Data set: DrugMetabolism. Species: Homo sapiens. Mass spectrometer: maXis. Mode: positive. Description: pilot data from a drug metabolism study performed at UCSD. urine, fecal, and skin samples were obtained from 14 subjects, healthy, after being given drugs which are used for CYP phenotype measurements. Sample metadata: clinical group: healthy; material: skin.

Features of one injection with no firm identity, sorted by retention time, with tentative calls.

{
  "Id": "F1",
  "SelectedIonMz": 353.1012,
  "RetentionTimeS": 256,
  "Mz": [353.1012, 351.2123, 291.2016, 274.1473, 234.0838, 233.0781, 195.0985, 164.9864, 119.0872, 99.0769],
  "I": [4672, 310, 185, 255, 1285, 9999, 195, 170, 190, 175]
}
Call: Likely formula C18H18O6 ([M+Na]+, ion C18H18NaO6+). (p = 0.73).
Chance of each structure for C18H18O6 [M+Na]+: O=C(OCCOCCOC(=O)c1ccccc1O)c1ccccc1 (in silico) 0.19; not listed 0.81

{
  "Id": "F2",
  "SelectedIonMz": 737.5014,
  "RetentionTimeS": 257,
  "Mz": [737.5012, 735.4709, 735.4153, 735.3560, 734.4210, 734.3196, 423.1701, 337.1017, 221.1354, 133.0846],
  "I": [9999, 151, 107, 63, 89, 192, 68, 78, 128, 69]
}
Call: Best ion formula, uncertain: C36H74NaO13+. Another ion of the same compound would help confirm this.

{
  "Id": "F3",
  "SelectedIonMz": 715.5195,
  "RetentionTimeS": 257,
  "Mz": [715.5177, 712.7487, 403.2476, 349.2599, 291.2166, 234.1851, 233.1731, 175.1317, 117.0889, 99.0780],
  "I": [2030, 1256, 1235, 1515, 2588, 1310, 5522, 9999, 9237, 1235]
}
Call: Tentatively PPG (12), CC(O)COC(C)COC(C)COC(C)COC(C)COC(C)COC(C)COC(C)COC(C)COC(C)COC(C)COC(C)CO (C36H74O13, [M+H]+). Likely class: Organooxygen compounds. (p = 0.69).
Chance of each structure for C36H74O13 [M+H]+: PPG (12), CC(O)COC(C)COC(C)COC(C)COC(C)COC(C)COC(C)COC(C)COC(C)COC(C)COC(C)COC(C)CO 0.69; not listed 0.31
Assigned peaks: 715.5177 C36H75O13+ precursor; 349.2599 C18H37O6+; 291.2166 C15H31O5+; 233.1731 C12H25O4+; 175.1317 C9H19O3+; 117.0889 C6H13O2+

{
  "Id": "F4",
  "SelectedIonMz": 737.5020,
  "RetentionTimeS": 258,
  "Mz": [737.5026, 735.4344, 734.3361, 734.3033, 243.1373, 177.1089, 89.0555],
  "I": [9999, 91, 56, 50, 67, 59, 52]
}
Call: The ion is C36H74NaO13+. Another ion of the same compound would help confirm this.

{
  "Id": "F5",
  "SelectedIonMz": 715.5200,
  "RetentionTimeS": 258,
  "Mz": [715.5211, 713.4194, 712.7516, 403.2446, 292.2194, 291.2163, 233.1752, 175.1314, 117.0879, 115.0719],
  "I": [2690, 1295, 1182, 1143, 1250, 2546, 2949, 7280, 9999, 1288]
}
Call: Tentatively PPG (12), CC(O)COC(C)COC(C)COC(C)COC(C)COC(C)COC(C)COC(C)COC(C)COC(C)COC(C)COC(C)CO (C36H74O13, [M+H]+).

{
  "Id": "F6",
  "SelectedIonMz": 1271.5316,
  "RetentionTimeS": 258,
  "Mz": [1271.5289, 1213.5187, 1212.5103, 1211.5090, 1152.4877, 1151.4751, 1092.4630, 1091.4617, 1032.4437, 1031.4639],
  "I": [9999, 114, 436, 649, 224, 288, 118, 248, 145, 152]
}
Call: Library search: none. No formula scored well. Precursor loses C2H4O2 to 1211.5090, C6H12O6 to 1091.4617.

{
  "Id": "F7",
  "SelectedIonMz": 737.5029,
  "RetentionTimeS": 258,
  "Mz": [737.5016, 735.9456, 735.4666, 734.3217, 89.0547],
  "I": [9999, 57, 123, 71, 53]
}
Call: Best ion formula, uncertain: C36H74NaO13+. Another ion of the same compound would help confirm this.

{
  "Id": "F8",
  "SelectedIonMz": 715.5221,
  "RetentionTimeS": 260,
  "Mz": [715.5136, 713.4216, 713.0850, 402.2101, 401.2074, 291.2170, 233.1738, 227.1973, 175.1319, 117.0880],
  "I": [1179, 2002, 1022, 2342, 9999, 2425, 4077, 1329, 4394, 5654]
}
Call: Best ion formula, uncertain: C36H75O13+. Much of the strong signal is not assigned to this ion.

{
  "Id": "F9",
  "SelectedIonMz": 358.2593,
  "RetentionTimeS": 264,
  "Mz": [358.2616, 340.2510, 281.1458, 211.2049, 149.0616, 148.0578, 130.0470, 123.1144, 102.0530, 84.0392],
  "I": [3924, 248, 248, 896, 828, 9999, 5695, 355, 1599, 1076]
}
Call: The ion is C19H36NO5+. This scan alone may not settle the call.

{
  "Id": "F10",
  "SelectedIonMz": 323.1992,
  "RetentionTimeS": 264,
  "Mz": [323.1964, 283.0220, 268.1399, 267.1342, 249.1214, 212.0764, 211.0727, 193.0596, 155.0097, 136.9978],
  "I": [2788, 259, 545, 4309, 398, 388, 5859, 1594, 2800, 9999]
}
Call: [M+H]+ of C15H31O5P, probably butyl 3-dibutoxyphosphorylpropanoate, CCCCOC(=O)CCP(=O)(OCCCC)OCCCC. (p = 0.71).
Chance of each structure for C15H31O5P [M+H]+: butyl 3-dibutoxyphosphorylpropanoate, CCCCOC(=O)CCP(=O)(OCCCC)OCCCC 0.71; not listed 0.29
Assigned peaks: 323.1964 C15H32O5P+ precursor; 267.1342 C11H24O5P+ (C4H8 lost); 211.0727 C7H16O5P+; 193.0596 C7H14O4P+; 155.0097 C3H8O5P+; 136.9978 C3H6O4P+

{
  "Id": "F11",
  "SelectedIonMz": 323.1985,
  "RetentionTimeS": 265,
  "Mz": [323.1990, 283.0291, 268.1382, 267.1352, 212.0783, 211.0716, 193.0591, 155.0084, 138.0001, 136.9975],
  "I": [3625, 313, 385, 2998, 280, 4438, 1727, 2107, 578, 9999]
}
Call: Best ion formula, uncertain: C15H32O5P+. This scan alone may not settle the call.

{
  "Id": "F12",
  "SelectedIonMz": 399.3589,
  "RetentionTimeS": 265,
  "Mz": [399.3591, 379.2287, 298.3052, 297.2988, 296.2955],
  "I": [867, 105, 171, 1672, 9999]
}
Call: Likely pendecamaine, CCCCCCCCCCCCCCCC(=O)NCCC[N+](C)(C)CC(=O)[O-] or a close isomer (C23H46N2O3, [M+H]+). Likely class: Carboxylic acids and derivatives. (p = 0.80).
Chance of each structure for C23H46N2O3 [M+H]+: pendecamaine, CCCCCCCCCCCCCCCC(=O)NCCC[N+](C)(C)CC(=O)[O-] 0.80; not listed 0.20
Assigned peaks: 399.3591 C23H47N2O3+ precursor; 296.2955 C19H38NO+

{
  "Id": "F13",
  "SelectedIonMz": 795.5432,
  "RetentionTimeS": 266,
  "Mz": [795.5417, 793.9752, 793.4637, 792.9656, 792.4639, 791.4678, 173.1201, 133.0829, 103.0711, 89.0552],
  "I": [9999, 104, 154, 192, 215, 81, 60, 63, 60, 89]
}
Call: The ion is C39H80NaO14+. Another ion of the same compound would help confirm this.

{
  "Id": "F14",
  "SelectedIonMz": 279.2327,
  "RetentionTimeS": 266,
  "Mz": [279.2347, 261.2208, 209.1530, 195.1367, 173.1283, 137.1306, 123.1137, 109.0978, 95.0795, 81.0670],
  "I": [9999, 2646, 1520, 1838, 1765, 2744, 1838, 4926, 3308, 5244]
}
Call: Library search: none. No formula scored well. Precursor loses H2O to 261.2208.

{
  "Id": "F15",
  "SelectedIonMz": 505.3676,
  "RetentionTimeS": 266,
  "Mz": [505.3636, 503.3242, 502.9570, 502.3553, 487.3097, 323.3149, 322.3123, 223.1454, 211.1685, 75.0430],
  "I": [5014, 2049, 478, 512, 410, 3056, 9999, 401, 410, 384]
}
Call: Best ion formula, uncertain: C26H53N2O5S+. (p = 0.58).
Chance of each structure: CCCCCCCCC=CCCCCCCCC(=O)NCCC[N+](C)(C)CC(O)CS(=O)(=O)[O-] as [M+H]+ 0.31; CCCCCCCCC=CCCCCCCCC(=O)NCCC[N+](C)(C)CC(O)CS(=O)(=O)O as [M]+ 0.04; not listed 0.65
Assigned peaks: 505.3636 C26H53N2O5S+ precursor; 322.3123 C21H40NO+; 211.1685 C13H23O2+

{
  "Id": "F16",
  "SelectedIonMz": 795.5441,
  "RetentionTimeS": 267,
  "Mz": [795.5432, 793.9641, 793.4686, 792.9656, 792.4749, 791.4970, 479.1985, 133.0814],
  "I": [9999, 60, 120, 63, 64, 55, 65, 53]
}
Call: The ion is C39H80NaO14+. Another ion of the same compound would help confirm this.

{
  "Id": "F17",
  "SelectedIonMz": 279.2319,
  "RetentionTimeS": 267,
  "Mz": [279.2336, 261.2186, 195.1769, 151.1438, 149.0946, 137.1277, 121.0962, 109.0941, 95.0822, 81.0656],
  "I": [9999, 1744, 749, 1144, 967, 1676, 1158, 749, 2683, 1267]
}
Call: The ion is C18H31O2+.

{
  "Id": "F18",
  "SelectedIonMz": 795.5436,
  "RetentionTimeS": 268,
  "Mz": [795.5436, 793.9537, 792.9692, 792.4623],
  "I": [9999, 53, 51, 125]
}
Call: The ion is C39H80NaO14+. Another ion of the same compound would help confirm this.

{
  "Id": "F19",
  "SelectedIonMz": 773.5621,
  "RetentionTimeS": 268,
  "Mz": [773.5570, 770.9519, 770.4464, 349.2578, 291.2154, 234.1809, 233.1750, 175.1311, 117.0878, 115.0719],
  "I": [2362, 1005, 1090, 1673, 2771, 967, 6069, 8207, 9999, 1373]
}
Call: The ion is C39H81O14+. Likely class: Organooxygen compounds. (p = 0.93).
Assigned peaks: 773.5570 C39H81O14+ precursor; 349.2578 C18H37O6+; 291.2154 C15H31O5+; 233.1750 C12H25O4+; 175.1311 C9H19O3+

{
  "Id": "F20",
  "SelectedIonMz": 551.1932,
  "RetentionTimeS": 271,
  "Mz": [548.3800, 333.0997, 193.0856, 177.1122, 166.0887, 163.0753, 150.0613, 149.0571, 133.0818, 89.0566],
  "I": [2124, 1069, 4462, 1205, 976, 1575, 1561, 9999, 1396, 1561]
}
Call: The ion is C30H31O10+. This scan alone may not settle the call. Much of the strong signal is not assigned to this ion.

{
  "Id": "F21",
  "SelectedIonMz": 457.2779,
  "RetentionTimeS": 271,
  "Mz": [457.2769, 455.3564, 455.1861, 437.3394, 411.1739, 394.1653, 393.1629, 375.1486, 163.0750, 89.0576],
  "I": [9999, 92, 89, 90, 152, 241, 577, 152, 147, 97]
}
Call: Best ion formula, uncertain: C22H42NaO8+. Another ion of the same compound would help confirm this.

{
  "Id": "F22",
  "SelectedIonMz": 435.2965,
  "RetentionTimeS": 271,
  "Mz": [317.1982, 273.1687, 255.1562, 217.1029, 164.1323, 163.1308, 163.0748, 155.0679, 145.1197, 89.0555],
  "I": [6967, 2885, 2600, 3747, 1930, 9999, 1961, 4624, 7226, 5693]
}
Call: Best ion formula, uncertain: C22H43O8+. This scan alone may not settle the call.

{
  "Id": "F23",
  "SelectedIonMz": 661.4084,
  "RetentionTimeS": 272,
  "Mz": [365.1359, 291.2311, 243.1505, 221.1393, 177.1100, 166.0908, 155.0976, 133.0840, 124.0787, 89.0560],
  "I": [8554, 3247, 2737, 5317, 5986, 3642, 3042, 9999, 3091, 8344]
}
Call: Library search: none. No formula scored well.

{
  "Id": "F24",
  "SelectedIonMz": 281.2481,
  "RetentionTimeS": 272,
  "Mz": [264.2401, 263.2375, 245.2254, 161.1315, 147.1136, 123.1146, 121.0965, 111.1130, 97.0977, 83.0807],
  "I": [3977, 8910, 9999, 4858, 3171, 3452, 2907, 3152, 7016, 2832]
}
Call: The ion is C18H33O2+. Much of the strong signal is not assigned to this ion.

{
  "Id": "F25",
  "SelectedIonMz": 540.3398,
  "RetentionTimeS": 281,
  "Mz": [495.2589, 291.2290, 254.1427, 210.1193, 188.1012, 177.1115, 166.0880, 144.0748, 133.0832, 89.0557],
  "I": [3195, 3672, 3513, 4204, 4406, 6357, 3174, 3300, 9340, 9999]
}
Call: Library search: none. No formula scored well. By mass alone: 144.0748 C5H10N3O2+.

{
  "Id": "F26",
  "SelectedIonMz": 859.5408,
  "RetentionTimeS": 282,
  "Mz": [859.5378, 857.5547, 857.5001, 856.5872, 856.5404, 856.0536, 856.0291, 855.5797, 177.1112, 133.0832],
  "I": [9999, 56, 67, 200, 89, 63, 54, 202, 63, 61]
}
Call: Best ion formula, uncertain: C43H80NaO15+. This scan alone may not settle the call.

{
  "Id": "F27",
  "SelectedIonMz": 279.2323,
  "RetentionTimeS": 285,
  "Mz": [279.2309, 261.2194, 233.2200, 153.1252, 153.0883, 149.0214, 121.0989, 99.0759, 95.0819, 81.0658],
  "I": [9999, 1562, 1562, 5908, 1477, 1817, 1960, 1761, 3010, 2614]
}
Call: Best ion formula, uncertain: C18H31O2+. Much of the strong signal is not assigned to this ion.

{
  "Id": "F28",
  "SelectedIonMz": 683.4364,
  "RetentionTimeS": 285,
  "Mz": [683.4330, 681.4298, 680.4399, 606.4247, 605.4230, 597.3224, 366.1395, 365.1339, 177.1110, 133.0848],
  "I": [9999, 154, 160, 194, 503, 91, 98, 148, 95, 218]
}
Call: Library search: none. Tentative formulas, best first: C37H63O11+ 0.17.

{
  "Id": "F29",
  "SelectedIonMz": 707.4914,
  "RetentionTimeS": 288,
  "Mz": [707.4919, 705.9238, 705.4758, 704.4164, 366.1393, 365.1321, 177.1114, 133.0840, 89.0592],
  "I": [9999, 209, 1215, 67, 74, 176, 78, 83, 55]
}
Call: Best ion formula, uncertain: C35H72NaO12+. Another ion of the same compound would help confirm this.

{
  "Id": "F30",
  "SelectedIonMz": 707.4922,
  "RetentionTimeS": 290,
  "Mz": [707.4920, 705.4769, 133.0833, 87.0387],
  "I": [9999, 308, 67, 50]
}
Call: Best ion formula, uncertain: C35H72NaO12+. Another ion of the same compound would help confirm this.

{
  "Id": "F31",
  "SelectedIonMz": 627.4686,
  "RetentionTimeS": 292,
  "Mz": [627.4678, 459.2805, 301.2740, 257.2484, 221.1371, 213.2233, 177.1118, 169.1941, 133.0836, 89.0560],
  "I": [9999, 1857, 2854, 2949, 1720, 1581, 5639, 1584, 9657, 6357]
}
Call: Best ion formula, uncertain: C32H67O11+. This scan alone may not settle the call.

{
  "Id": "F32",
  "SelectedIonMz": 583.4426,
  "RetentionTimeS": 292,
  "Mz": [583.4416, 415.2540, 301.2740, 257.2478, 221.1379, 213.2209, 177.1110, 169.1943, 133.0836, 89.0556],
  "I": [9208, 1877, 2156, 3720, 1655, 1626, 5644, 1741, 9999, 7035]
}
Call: [M+H]+ of C30H62O10; a weak lead is Polidocanol, CCCCCCCCCCCCOCCOCCOCCOCCOCCOCCOCCOCCOCCO or something close to it. Likely class: Organooxygen compounds. (p = 0.58).
Chance of each structure for C30H62O10 [M+H]+: Polidocanol, CCCCCCCCCCCCOCCOCCOCCOCCOCCOCCOCCOCCOCCO 0.58; not listed 0.42
Assigned peaks: 583.4416 C30H63O10+ precursor; 415.2540 C18H39O10+; 301.2740 C18H37O3+; 257.2478 C16H33O2+; 221.1379 C10H21O5+; 213.2209 C14H29O+; 177.1110 C8H17O4+; 169.1943 C12H25+; 133.0836 C6H13O3+

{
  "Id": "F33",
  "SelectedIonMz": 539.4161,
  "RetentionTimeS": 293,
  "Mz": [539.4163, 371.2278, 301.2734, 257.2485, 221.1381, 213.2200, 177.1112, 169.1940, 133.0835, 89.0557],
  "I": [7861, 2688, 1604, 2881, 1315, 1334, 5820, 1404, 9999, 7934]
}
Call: The ion is C28H59O9+.

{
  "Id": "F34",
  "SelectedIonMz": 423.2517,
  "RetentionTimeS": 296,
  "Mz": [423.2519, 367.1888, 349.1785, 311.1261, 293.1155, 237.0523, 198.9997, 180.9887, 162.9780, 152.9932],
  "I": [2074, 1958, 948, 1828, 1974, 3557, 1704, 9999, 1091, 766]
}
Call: [M+H]+ of C20H39O7P, probably dibutyl 2-dibutoxyphosphorylbutanedioate, CCCCOC(=O)CC(C(=O)OCCCC)P(=O)(OCCCC)OCCCC. (p = 0.76).
Chance of each structure for C20H39O7P [M+H]+: dibutyl 2-dibutoxyphosphorylbutanedioate, CCCCOC(=O)CC(C(=O)OCCCC)P(=O)(OCCCC)OCCCC 0.76; not listed 0.24
Assigned peaks: 423.2519 C20H40O7P+ precursor; 367.1888 C16H32O7P+ (C4H8 lost); 349.1785 C16H30O6P+ (C4H10O lost); 311.1261 C12H24O7P+; 293.1155 C12H22O6P+; 237.0523 C8H14O6P+; 180.9887 C4H6O6P+; 162.9780 C4H4O5P+; 152.9932 C3H6O5P+
